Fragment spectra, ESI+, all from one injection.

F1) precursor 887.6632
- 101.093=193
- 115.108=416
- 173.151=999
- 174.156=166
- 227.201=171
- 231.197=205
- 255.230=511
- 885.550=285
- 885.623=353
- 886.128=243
Ion formula probably C46H95O15+. A better scan would help confirm this. Retention 5.6 min.

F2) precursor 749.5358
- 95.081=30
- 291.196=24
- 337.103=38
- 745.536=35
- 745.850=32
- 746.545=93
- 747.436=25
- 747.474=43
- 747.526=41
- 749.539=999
Ion formula probably C38H78NaO12+. Another ion of the same compound would help confirm this. Retention 5.6 min.

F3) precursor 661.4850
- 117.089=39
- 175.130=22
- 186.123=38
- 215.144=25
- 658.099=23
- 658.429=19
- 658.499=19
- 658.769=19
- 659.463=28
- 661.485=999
The ion is C34H70NaO10+. Another ion of the same compound would help confirm this. Retention 5.6 min.

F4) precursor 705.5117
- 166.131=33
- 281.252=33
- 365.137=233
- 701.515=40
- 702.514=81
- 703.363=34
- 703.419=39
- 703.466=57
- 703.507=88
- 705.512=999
Ion formula probably C36H74NaO11+. Another ion of the same compound would help confirm this. Retention 5.6 min.

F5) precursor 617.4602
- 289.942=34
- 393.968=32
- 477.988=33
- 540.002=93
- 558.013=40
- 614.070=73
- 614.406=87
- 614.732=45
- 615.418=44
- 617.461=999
Ion formula probably C32H66NaO9+. Another ion of the same compound would help confirm this. Retention 5.6 min.

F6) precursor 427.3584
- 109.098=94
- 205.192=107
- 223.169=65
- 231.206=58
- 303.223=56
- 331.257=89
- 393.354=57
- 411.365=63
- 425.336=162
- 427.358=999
Ion formula probably C29H47O2+. Retention 5.7 min.

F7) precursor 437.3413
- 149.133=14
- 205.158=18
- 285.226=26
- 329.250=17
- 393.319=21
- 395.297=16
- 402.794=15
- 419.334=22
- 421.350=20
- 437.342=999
Ion formula probably C30H45O2+. A better scan would help confirm this. Retention 5.7 min.

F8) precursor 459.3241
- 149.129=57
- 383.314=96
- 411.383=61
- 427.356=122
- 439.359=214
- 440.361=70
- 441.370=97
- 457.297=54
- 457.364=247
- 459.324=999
Ion formula probably C30H44NaO2+. Another ion of the same compound would help confirm this. Retention 5.7 min.

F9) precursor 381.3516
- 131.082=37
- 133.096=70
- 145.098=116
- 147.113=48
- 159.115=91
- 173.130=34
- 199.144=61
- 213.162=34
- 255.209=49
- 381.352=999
The ion is C28H45+. Retention 5.8 min.

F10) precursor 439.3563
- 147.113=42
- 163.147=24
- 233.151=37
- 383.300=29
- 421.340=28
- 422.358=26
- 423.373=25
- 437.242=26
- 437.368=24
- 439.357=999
Ion formula probably C30H47O2+. A better scan would help confirm this. Retention 5.9 min.

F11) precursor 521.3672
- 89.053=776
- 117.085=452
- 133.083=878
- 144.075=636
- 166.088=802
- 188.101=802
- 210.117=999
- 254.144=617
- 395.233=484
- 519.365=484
By mass alone: 144.075 C5H10N3O2+. Retention 5.9 min.

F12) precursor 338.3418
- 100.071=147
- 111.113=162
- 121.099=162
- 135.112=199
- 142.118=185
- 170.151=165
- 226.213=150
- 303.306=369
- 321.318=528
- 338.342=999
Ion formula probably C22H44NO+. Retention 6.0 min.

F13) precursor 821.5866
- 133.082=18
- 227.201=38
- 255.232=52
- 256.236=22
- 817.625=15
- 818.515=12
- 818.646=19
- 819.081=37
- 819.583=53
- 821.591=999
Ion formula probably C42H86NaO13+. Another ion of the same compound would help confirm this. Retention 6.0 min.

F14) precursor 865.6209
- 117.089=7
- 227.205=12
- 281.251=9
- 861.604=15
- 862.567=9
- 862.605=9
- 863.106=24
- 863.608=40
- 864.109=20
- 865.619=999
Ion formula probably C44H90NaO14+. Another ion of the same compound would help confirm this. Retention 6.0 min.

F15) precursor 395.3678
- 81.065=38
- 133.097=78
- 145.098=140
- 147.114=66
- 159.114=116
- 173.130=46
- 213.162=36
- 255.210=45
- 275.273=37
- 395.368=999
The ion is C29H47+. A better scan would help confirm this. Retention 6.0 min.

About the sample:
Sample origin: Homo sapiens
MS platform: maXis
Study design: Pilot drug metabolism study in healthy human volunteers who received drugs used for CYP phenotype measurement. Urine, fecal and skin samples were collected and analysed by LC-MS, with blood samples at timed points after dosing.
Material: skin
Clinical group: healthy
Project: DrugMetabolism
Keywords: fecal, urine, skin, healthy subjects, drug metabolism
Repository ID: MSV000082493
